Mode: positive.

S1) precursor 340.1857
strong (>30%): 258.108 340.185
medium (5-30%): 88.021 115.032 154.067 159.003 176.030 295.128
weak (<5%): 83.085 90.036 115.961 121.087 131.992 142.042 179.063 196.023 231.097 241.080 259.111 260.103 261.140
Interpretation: Likely formula C17H29N3S2 ([M+H]+, ion C17H30N3S2+). Retention time: 10.2 min.
Peak assignments: m/z 83.085 C6H11+ | m/z 88.021 C3H6NS+ | m/z 90.036 C3H8NS+ | m/z 115.032 C4H7N2S+ | m/z 115.961 C3H2NS2+ | m/z 131.992 C4H6NS2+ | m/z 142.042 C5H8N3S+ | m/z 154.067 C8H12NS+ | m/z 159.003 C5H7N2S2+ | m/z 176.030 C5H10N3S2+ | m/z 179.063 C9H11N2S+ | m/z 196.023 C9H10NS2+ | m/z 231.097 C10H19N2S2+ | m/z 241.080 C11H17N2S2+ | m/z 258.108 C11H20N3S2+ | m/z 261.140 C15H21N2S+ | m/z 295.128 C15H23N2S2+ | m/z 340.185 precursor

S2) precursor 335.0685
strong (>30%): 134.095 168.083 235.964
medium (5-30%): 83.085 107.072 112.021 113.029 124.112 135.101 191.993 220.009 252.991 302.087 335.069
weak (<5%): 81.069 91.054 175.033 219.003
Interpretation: Likely formula C16H18N2S3 ([M+H]+, ion C16H19N2S3+). Likely class: Benzothiazoles. Retention time: 10.2 min.
Chance of each structure for C16H18N2S3 [M+H]+: 0.38 S=C(Sc1nc2ccccc2s1)N1CC2CCC(CC2)C1 | 0.62 other
Peak assignments: m/z 81.069 C6H9+ | m/z 83.085 C6H11+ | m/z 91.054 C7H7+ | m/z 112.021 C5H6NS+ | m/z 124.112 C8H14N+ | m/z 134.095 C9H12N+ | m/z 168.083 C9H14NS+ | m/z 191.993 C9H6NS2+ | m/z 219.003 C10H7N2S2+ | m/z 235.964 C10H6NS3+ | m/z 252.991 C10H9N2S3+ | m/z 335.069 precursor

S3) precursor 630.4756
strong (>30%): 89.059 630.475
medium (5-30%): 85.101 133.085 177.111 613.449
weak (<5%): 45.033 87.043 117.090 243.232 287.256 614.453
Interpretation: Tentatively CCCCCCCCCCCOCCOCCOCCOCCOCCOCCOCCOCCOCCOCCO or a related isomer (C31H64O11, [M+NH4]+). Likely class: Organooxygen compounds. Retention time: 10.1 min.
Chance of each structure for C31H64O11 [M+NH4]+: 0.58 CCCCCCCCCCCOCCOCCOCCOCCOCCOCCOCCOCCOCCOCCO | 0.42 other
Peak assignments: m/z 45.033 C2H5O+ | m/z 85.101 C6H13+ | m/z 87.043 C4H7O2+ | m/z 89.059 C4H9O2+ | m/z 117.090 C6H13O2+ | m/z 133.085 C6H13O3+ | m/z 177.111 C8H17O4+ | m/z 243.232 C15H31O2+ | m/z 287.256 C17H35O3+ | m/z 613.449 C31H65O11+ | m/z 630.475 precursor

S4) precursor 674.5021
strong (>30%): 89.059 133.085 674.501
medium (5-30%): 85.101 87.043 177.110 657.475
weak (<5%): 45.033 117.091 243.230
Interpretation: Tentatively CCCCCCCCCCCOCCOCCOCCOCCOCCOCCOCCOCCOCCOCCOCCO or a related isomer (C33H68O12, [M+NH4]+). Likely class: Organooxygen compounds. Retention time: 10.1 min.
Chance of each structure for C33H68O12 [M+NH4]+: 0.61 CCCCCCCCCCCOCCOCCOCCOCCOCCOCCOCCOCCOCCOCCOCCO | 0.39 other
Peak assignments: m/z 45.033 C2H5O+ | m/z 85.101 C6H13+ | m/z 87.043 C4H7O2+ | m/z 89.059 C4H9O2+ | m/z 117.091 C6H13O2+ | m/z 133.085 C6H13O3+ | m/z 177.110 C8H17O4+ | m/z 243.230 C15H31O2+ | m/z 657.475 C33H69O12+ | m/z 674.501 precursor

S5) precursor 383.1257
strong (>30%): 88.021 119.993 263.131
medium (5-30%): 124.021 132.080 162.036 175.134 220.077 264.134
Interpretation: Fragments with one fitting formula: 132.080 C9H10N+. Formula candidates: C17H23N2O6S+, score 0.21. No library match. Retention time: 10.0 min.

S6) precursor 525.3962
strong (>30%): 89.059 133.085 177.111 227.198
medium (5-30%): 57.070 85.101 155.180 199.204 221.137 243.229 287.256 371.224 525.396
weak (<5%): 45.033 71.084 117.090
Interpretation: Likely formula C27H56O9 ([M+H]+, ion C27H57O9+). Likely class: Organooxygen compounds. Retention time: 10.1 min.
Chance of each structure for C27H56O9 [M+H]+: 0.28 CCCCCCCCCCCOCCOCCOCCOCCOCCOCCOCCOCCO | 0.72 other
Peak assignments: m/z 45.033 C2H5O+ | m/z 57.070 C4H9+ | m/z 71.084 C5H11+ | m/z 85.101 C6H13+ | m/z 89.059 C4H9O2+ | m/z 117.090 C6H13O2+ | m/z 133.085 C6H13O3+ | m/z 155.180 C11H23+ | m/z 177.111 C8H17O4+ | m/z 199.204 C13H27O+ | m/z 221.137 C10H21O5+ | m/z 227.198 C14H27O2+ | m/z 243.229 C15H31O2+ | m/z 287.256 C17H35O3+ | m/z 371.224 C16H35O9+ | m/z 525.396 precursor

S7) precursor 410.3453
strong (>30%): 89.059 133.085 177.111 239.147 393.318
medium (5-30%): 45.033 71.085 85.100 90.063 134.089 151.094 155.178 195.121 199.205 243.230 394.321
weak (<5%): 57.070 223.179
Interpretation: Tentatively 2-[2-[2-[2-(2-undecoxyethoxy)ethoxy]ethoxy]ethoxy]ethanol, CCCCCCCCCCCOCCOCCOCCOCCOCCO or a related isomer (C21H44O6, [M+NH4]+). Likely class: Organooxygen compounds. Retention time: 10.2 min.
Chance of each structure for C21H44O6 [M+NH4]+: 0.64 2-[2-[2-[2-(2-undecoxyethoxy)ethoxy]ethoxy]ethoxy]ethanol, CCCCCCCCCCCOCCOCCOCCOCCOCCO | 0.05 CC(C)CCCCCCCCOCCOCCOCCOCCOCCO | 0.31 other
Peak assignments: m/z 45.033 C2H5O+ | m/z 57.070 C4H9+ | m/z 71.085 C5H11+ | m/z 85.100 C6H13+ | m/z 155.178 C11H23+ | m/z 195.121 C8H19O5+ | m/z 199.205 C13H27O+ | m/z 239.147 C10H23O6+ | m/z 393.318 C21H45O6+

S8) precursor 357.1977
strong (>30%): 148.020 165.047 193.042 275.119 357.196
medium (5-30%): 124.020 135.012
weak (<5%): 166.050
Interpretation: Formula candidates: C21H29N2OS+, score 0.44. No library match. Retention time: 10.0 min.

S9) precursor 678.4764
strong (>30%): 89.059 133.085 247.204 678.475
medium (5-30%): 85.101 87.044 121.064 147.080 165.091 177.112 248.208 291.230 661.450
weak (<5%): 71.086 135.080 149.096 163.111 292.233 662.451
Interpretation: Tentatively CCCCCCCCCc1ccc(OCCOCCOCCOCCOCCOCCOCCOCCOCCOCCO)cc1 or a related isomer (C35H64O11, [M+NH4]+). Retention time: 10.2 min.
Chance of each structure for C35H64O11 [M+NH4]+: 0.17 CCCCCCCCCc1ccc(OCCOCCOCCOCCOCCOCCOCCOCCOCCOCCO)cc1 | 0.14 CCCCCCC(C)(C)c1ccc(OCCOCCOCCOCCOCCOCCOCCOCCOCCOCCO)cc1 | 0.06 CC(C)CC(C)CC(C)c1ccc(OCCOCCOCCOCCOCCOCCOCCOCCOCCOCCO)cc1 | 0.63 other
Peak assignments: m/z 71.086 C5H11+ | m/z 85.101 C6H13+ | m/z 87.044 C4H7O2+ | m/z 89.059 C4H9O2+ | m/z 121.064 C8H9O+ | m/z 133.085 C6H13O3+ | m/z 135.080 C9H11O+ | m/z 147.080 C10H11O+ | m/z 149.096 C10H13O+ | m/z 163.111 C11H15O+ | m/z 165.091 C10H13O2+ | m/z 177.112 C8H17O4+ | m/z 247.204 C17H27O+ | m/z 291.230 C19H31O2+ | m/z 661.450 C35H65O11+ | m/z 678.475 precursor

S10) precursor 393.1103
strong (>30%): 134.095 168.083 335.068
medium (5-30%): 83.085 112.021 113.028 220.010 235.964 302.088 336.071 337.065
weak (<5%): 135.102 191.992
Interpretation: Fragments with one fitting formula: 134.095 C9H12N+, 83.085 C6H11+. Formula candidates: C18H21N2O6S+, score 0.12. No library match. Retention time: 10.2 min.

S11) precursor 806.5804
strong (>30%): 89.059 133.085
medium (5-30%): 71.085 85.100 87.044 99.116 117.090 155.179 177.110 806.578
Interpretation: Tentatively CCCCCCCCCCCOCCOCCOCCOCCOCCOCCOCCOCCOCCOCCOCCOCCOCCOCCO or a related isomer (C39H80O15, [M+NH4]+). Retention time: 10.1 min.
Chance of each structure for C39H80O15 [M+NH4]+: 0.50 CCCCCCCCCCCOCCOCCOCCOCCOCCOCCOCCOCCOCCOCCOCCOCCOCCOCCO | 0.50 other
Peak assignments: m/z 71.085 C5H11+ | m/z 85.100 C6H13+ | m/z 87.044 C4H7O2+ | m/z 89.059 C4H9O2+ | m/z 99.116 C7H15+ | m/z 117.090 C6H13O2+ | m/z 133.085 C6H13O3+ | m/z 155.179 C11H23+ | m/z 177.110 C8H17O4+ | m/z 806.578 precursor

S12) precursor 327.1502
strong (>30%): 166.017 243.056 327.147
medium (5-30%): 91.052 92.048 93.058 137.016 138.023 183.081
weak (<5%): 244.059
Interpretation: Formula candidates: C19H23N2OS+, score 0.81. The first would be C19H22N2OS as [M+H]+. If C19H23N2OS+: fragment formulas: 243.056 C13H11N2OS+, 183.081 C10H15OS+, 137.016 C6H5N2S+, 92.048 C6H6N+. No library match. Retention time: 10.0 min.

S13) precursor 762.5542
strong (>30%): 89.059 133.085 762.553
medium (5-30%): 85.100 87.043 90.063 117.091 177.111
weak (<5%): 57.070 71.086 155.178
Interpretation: Best ion formula, uncertain: C37H80NO14+. Likely class: Organooxygen compounds. Retention time: 10.1 min.
Chance of each structure for C37H76O14 [M+NH4]+: 0.12 CCCCCCCCCCOCC(C)OCCOCCOCCOCCOCCOCCOCCOCCOCCOCCOCCOCCO (in silico) | 0.03 CCCCCCCCCCCOCCOCCOCCOCCOCCOCCOCCOCCOCCOCCOCCOCCOCCO | 0.85 other
Peak assignments: m/z 57.070 C4H9+ | m/z 71.086 C5H11+ | m/z 85.100 C6H13+ | m/z 87.043 C4H7O2+ | m/z 89.059 C4H9O2+ | m/z 117.091 C6H13O2+ | m/z 133.085 C6H13O3+ | m/z 155.178 C11H23+ | m/z 177.111 C8H17O4+ | m/z 762.553 precursor

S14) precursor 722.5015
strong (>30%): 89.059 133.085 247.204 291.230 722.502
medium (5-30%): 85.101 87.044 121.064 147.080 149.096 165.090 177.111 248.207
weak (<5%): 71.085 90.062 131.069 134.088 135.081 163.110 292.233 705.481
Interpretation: Tentatively CCCCCCCCCc1ccc(OCCOCCOCCOCCOCCOCCOCCOCCOCCOCCOCCO)cc1 or a related isomer (C37H68O12, [M+NH4]+). Likely class: Phenol ethers. Retention time: 10.2 min.
Chance of each structure for C37H68O12 [M+NH4]+: 0.37 CCCCCCCCCc1ccc(OCCOCCOCCOCCOCCOCCOCCOCCOCCOCCOCCO)cc1 | 0.11 CCCCCCC(C)(C)c1ccc(OCCOCCOCCOCCOCCOCCOCCOCCOCCOCCOCCO)cc1 | 0.06 CCC(C)CCC(CC)c1ccc(OCCOCCOCCOCCOCCOCCOCCOCCOCCOCCOCCO)cc1 | 0.46 other
Peak assignments: m/z 71.085 C5H11+ | m/z 85.101 C6H13+ | m/z 87.044 C4H7O2+ | m/z 89.059 C4H9O2+ | m/z 121.064 C8H9O+ | m/z 131.069 C6H11O3+ | m/z 133.085 C6H13O3+ | m/z 135.081 C9H11O+ | m/z 147.080 C10H11O+ | m/z 149.096 C10H13O+ | m/z 163.110 C11H15O+ | m/z 165.090 C10H13O2+ | m/z 177.111 C8H17O4+ | m/z 247.204 C17H27O+ | m/z 291.230 C19H31O2+ | m/z 722.502 precursor

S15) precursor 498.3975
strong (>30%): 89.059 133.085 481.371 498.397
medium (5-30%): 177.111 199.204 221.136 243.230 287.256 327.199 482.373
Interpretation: Tentatively CCCCCCCCCCCOCCOCCOCCOCCOCCOCCOCCO or a related isomer (C25H52O8, [M+NH4]+). Likely class: Organooxygen compounds. Retention time: 10.1 min.
Chance of each structure for C25H52O8 [M+NH4]+: 0.52 CCCCCCCCCCCOCCOCCOCCOCCOCCOCCOCCO | 0.48 other
Peak assignments: m/z 89.059 C4H9O2+ | m/z 133.085 C6H13O3+ | m/z 177.111 C8H17O4+ | m/z 199.204 C13H27O+ | m/z 221.136 C10H21O5+ | m/z 243.230 C15H31O2+ | m/z 327.199 C14H31O8+ | m/z 481.371 C25H53O8+ | m/z 498.397 precursor

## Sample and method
MS platform: ESI-qQTOF Impact II
Study design: Streptomyces sp. BRA-346 was cultured in A1 medium with or without chemical elicitors to induce epoxyketone peptide production. Crude ethyl acetate extracts and 50% methanol C8 fractions were compared by UPLC-MS/MS and molecular networking.
Medium: A1 medium
Run type: medium control
Data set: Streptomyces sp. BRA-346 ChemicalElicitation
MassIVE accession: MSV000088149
